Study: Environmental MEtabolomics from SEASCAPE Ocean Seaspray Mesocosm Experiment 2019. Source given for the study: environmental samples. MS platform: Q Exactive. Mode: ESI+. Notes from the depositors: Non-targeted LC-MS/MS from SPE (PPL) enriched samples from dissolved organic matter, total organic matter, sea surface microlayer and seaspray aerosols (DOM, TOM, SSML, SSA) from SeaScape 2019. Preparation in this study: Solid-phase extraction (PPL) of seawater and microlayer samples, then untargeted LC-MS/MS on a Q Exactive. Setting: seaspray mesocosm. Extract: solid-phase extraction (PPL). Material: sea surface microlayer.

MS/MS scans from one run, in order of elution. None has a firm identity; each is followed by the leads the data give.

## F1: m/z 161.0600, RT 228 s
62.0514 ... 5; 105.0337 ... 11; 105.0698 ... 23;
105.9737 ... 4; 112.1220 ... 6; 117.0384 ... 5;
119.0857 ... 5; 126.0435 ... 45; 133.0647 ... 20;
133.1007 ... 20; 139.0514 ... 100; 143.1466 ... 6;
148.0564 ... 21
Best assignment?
Ion formula probably C10H9O2+. May be an in-source fragment.

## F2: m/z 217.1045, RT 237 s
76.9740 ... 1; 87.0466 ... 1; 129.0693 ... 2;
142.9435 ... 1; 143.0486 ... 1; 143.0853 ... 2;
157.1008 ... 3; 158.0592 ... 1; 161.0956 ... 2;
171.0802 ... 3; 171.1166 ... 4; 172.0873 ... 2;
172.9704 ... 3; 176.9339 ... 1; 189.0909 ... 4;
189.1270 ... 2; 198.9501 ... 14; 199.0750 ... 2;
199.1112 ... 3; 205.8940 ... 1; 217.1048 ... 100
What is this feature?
Small ions: 171.1166 C13H15+, 157.1008 C12H13+, 143.0853 C11H11+, 129.0693 C10H9+. No confident formula. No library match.

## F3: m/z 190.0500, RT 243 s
162.0550 ... 100 C9H8NO2+; 190.0500 ... 77 C10H8NO3+ (precursor)
What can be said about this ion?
Ion C10H8NO3+, likely [M+H]+ of C10H7NO3; structure open. This scan alone may not settle the call. (p = 0.88).
Structure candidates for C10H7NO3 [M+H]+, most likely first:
  Kynurenic acid, O=C(O)c1cc(=O)c2ccccc2[nH]1 (0.33)
  something else (0.67)

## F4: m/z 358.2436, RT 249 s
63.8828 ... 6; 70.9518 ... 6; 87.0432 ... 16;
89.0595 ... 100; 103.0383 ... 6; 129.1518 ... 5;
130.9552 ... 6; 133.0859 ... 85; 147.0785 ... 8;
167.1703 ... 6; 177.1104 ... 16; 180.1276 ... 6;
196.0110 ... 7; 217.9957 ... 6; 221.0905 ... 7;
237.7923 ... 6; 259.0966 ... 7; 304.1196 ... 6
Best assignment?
Small ions: 133.0859 C6H13O3+, 103.0383 C4H7O3+, 89.0595 C4H9O2+. Often a marker: 133.0859 (polyethylene glycol unit), 89.0595 (polyethylene glycol unit); isomers are possible. No confident formula. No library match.

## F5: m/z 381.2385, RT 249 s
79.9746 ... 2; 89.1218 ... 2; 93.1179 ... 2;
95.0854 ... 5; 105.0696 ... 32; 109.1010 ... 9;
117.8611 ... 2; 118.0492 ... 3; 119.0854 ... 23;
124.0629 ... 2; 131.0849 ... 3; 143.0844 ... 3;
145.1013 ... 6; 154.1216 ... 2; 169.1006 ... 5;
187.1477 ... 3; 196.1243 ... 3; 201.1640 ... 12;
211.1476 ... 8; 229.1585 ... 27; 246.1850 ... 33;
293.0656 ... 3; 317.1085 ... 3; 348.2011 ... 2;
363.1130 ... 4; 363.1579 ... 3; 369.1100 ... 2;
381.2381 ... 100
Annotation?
Ranked ion formulas (unconfirmed): C20H33N2O5+ 0.51. If right, neutral C20H32N2O5, [M+H]+. Under C20H33N2O5+: fragment formulas: 246.1850 C16H24NO+, 229.1585 C16H21O+, 201.1640 C15H21+, 187.1477 C14H19+, 169.1006 C13H13+, 154.1216 C9H16NO+, 145.1013 C11H13+, 143.0844 C11H11+, 131.0849 C10H11+, 119.0854 C9H11+, 118.0492 C4H8NO3+, 109.1010 C8H13+, 105.0696 C8H9+, 95.0854 C7H11+. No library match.

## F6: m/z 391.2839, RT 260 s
59.9096 ... 4; 61.0752 ... 4; 119.8781 ... 5;
149.0231 ... 100 C8H5O3+; 186.0368 ... 5; 197.8214 ... 5;
218.1921 ... 4; 260.7088 ... 4; 261.1292 ... 8;
264.3280 ... 4; 296.7889 ... 4; 327.1301 ... 7;
333.1137 ... 5; 345.1382 ... 7; 373.1371 ... 5
What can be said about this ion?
Ion C24H39O4+, likely [M+H]+ of C24H38O4; structure open. Class: Benzene and substituted derivatives. (p = 0.86).
Structure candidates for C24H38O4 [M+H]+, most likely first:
  Dioctyl Phthalate, CCCCCCCCOC(=O)c1ccccc1C(=O)OCCCCCCCC (0.05)
  Diisooctyl phthalate, CC(C)CCCCCOC(=O)c1ccccc1C(=O)OCCCCCC(C)C (0.05)
  Di-n-2-propylpentylphthalate, CCCC(CCC)COC(=O)c1ccccc1C(=O)OCC(CCC)CCC (0.04)
  something else (0.86)

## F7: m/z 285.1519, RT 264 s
61.0103 ... 3 C2H5S+; 62.9072 ... 1; 69.0367 ... 1;
84.9108 ... 1; 85.0637 ... 1 C5H9O+; 91.0538 ... 2 C7H7+;
93.0693 ... 2 C7H9+; 95.0478 ... 1; 97.0642 ... 2 C6H9O+;
111.0800 ... 2 C7H11O+; 113.0588 ... 1 C6H9O2+; 117.0363 ... 2 C5H9OS+;
117.0691 ... 2 C9H9+; 119.0852 ... 14 C9H11+; 133.1002 ... 2 C10H13+;
133.1547 ... 1; 135.1161 ... 2 C10H15+; 139.0565 ... 1 C8H11S+;
149.0952 ... 3 C10H13O+; 152.0646 ... 2 C9H12S+•; 159.1157 ... 4 C12H15+;
177.1267 ... 2 C12H17O+; 189.1125 ... 1; 195.1374 ... 8 C12H19O2+;
225.1303 ... 21 C13H21OS+; 239.1047 ... 2; 257.1161 ... 1;
285.1515 ... 100 C15H25O3S+ (precursor)
Identity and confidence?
Ion formula probably C15H25O3S+. This scan alone may not settle the call. (p = 0.81)

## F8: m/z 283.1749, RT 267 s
76.9118 ... 5; 79.8888 ... 5; 89.0594 ... 100 C4H9O2+ from *CCOCCO;
114.9985 ... 5; 129.8970 ... 5; 133.0857 ... 44 C6H13O3+ from *CCOCCOCCO;
134.9685 ... 5; 142.8733 ... 5; 193.9637 ... 5;
209.0975 ... 9; 237.1252 ... 9; 272.8221 ... 6;
283.1717 ... 10 C12H27O7+ (precursor)
Annotation?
[M+H]+ of C12H26O7, probably Hexaethylene glycol, OCCOCCOCCOCCOCCOCCO. Class: Organooxygen compounds. (p = 0.71).
Structure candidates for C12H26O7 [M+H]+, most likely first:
  Hexaethylene glycol, OCCOCCOCCOCCOCCOCCO (0.71)
  COC(COCCOCCOCCOCCO)OC (0.04)
  something else (0.25)

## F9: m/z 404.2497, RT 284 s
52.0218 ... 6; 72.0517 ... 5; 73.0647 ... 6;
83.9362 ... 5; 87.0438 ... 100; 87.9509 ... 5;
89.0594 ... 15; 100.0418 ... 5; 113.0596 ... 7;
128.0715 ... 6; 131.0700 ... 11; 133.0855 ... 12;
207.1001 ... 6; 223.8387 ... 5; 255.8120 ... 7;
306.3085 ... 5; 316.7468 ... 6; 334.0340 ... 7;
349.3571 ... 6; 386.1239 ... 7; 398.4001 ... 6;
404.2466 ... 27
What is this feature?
Small ions: 133.0855 C6H13O3+, 131.0700 C6H11O3+, 113.0596 C6H9O2+, 89.0594 C4H9O2+, 87.0438 C4H7O2+, 73.0647 C4H9O+. Often a marker: 89.0594 (polyethylene glycol unit); isomers are possible. No confident formula. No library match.

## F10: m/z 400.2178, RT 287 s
60.0128 ... 5; 87.0432 ... 20 C4H7O2+; 94.0642 ... 17;
95.0848 ... 6 C7H11+; 97.0647 ... 6 C6H9O+; 103.0387 ... 100 C4H7O3+;
103.0742 ... 12 C5H11O2+; 107.0840 ... 6; 116.8702 ... 6;
119.0844 ... 14 C9H11+; 133.0854 ... 6 C6H13O3+; 145.1002 ... 11 C11H13+;
147.0642 ... 15 C6H11O4+; 159.1157 ... 15 C12H15+; 160.1111 ... 20 C11H14N+;
178.1211 ... 10; 204.1368 ... 13; 207.1222 ... 10 C9H19O5+;
217.8694 ... 7; 227.9086 ... 6; 297.1418 ... 7;
322.0857 ... 6; 364.2616 ... 16; 382.2730 ... 26
Identity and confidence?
Ion C16H34NO10+, likely [M+NH4]+ of C16H30O10; structure open. This scan alone may not settle the call. (p = 0.77)

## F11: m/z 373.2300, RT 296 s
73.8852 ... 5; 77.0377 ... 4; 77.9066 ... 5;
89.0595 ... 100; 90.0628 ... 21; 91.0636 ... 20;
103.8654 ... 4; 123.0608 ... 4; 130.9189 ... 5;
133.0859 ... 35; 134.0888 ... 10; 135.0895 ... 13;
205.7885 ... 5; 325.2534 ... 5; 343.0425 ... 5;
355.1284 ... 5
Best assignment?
Small ions: 133.0859 C6H13O3+, 89.0595 C4H9O2+. Often a marker: 133.0859 (polyethylene glycol unit), 89.0595 (polyethylene glycol unit); isomers are possible. No confident formula. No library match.

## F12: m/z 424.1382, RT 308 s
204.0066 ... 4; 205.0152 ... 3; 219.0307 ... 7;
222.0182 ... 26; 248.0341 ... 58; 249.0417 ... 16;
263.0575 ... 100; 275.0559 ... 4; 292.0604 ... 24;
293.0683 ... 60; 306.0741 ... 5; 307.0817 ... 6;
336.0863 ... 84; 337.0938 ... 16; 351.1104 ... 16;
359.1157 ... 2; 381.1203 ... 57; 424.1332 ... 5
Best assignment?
Ranked ion formulas (unconfirmed): C15H26N3O9S+ 0.65. If right, neutral C15H25N3O9S, [M+H]+. Under C15H26N3O9S+: main product ions: 351.1104 C14H23O8S+, 337.0938 C13H21O8S+, 336.0863 C11H18N3O7S+, 306.0741 C10H16N3O6S+, 293.0683 C11H17O7S+, 263.0575 C10H15O6S+, 249.0417 C9H13O6S+, 204.0066 C5H6N3O4S+. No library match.

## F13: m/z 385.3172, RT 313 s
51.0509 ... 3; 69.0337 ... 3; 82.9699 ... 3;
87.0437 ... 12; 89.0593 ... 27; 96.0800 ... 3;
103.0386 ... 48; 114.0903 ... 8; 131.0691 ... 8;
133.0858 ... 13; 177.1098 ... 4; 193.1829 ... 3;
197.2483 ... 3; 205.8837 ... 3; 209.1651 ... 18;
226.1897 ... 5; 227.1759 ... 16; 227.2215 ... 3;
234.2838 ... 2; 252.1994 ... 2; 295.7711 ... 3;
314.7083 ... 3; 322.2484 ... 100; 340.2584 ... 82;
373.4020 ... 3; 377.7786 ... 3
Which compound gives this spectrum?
Losses from the precursor: C2H7N to 340.2584. Small ions: 133.0858 C6H13O3+, 103.0386 C4H7O3+, 89.0593 C4H9O2+, 87.0437 C4H7O2+. Often a marker: 89.0593 (polyethylene glycol unit); isomers are possible. No confident formula. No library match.

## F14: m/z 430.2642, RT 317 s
87.0438 ... 43 C4H7O2+; 89.0594 ... 49 C4H9O2+; 103.0387 ... 100 C4H7O3+;
103.0754 ... 4 C5H11O2+; 131.0703 ... 15 C6H11O3+; 133.0858 ... 46 C6H13O3+;
147.0651 ... 11 C6H11O4+; 163.0958 ... 4 C7H15O4+; 175.0968 ... 10 C8H15O4+;
177.1117 ... 11 C8H17O4+; 221.1365 ... 4; 259.8678 ... 4;
335.1082 ... 5; 349.0552 ... 4
Identity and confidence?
Tentatively CCOC(=O)COCCOCCOCCOCCOCCOCCOCCO (C18H36O10, [M+NH4]+). (p = 0.70).
Structure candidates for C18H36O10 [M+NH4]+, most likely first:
  CCOC(=O)COCCOCCOCCOCCOCCOCCOCCO (0.70)
  COC(=O)CCOCCOCCOCCOCCOCCOCCOCCO (0.05)
  something else (0.25)

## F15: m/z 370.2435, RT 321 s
64.0236 ... 4; 89.0594 ... 100 C4H9O2+; 107.0698 ... 9 C4H11O3+;
133.0858 ... 52 C6H13O3+; 177.0899 ... 5 C11H13O2+; 223.2166 ... 5;
315.1270 ... 4; 358.7896 ... 4
What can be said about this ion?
Ion formula probably C16H36NO8+. (p = 0.85)

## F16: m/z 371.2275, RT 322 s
60.0441 ... 4; 87.0434 ... 5 C4H7O2+; 89.0594 ... 100 C4H9O2+;
107.0692 ... 9 C4H11O3+; 114.0310 ... 4; 130.0853 ... 5;
133.0857 ... 55 C6H13O3+; 133.1326 ... 4; 162.0266 ... 5;
170.0492 ... 6; 186.9932 ... 5; 267.9250 ... 5;
271.2914 ... 4; 283.7500 ... 5; 311.8705 ... 4;
326.0189 ... 10; 353.6559 ... 5
Which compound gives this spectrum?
Tentatively Octaethylene glycol, OCCOCCOCCOCCOCCOCCOCCOCCO (C16H34O9, [M+H]+). This ion alone may not settle the call. (p = 0.52)

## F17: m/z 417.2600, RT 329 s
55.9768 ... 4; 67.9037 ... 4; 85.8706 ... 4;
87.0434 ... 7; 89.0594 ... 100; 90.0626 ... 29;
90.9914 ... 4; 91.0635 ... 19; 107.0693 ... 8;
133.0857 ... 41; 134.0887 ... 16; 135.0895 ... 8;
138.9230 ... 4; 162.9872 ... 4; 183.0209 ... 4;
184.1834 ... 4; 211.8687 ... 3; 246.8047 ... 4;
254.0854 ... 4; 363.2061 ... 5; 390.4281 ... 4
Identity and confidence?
Small ions: 133.0857 C6H13O3+, 89.0594 C4H9O2+, 87.0434 C4H7O2+. Often a marker: 133.0857 (polyethylene glycol unit), 89.0594 (polyethylene glycol unit); isomers are possible. No confident formula. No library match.

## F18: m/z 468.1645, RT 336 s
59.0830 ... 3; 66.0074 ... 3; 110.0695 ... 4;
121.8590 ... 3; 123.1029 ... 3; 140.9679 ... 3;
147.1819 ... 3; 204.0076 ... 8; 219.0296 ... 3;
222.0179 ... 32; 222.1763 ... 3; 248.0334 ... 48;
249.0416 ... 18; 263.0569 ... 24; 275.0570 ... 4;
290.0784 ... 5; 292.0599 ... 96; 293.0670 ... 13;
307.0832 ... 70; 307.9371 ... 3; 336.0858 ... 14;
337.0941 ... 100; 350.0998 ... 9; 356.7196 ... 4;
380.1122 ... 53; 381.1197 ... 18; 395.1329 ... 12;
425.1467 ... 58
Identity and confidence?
Ranked ion formulas (unconfirmed): C25H26NO8+ 0.67. Under C25H26NO8+: assigned ions: 380.1122 C21H18NO6+, 336.0858 C19H14NO5+, 292.0599 C17H10NO4+. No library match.

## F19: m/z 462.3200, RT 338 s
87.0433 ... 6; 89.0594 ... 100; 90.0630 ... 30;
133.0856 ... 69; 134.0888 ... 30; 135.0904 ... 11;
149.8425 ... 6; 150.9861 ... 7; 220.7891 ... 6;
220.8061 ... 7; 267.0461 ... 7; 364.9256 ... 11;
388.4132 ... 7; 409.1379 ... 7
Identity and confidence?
Small ions: 133.0856 C6H13O3+, 89.0594 C4H9O2+. Often a marker: 133.0856 (polyethylene glycol unit), 89.0594 (polyethylene glycol unit); isomers are possible. No confident formula. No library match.
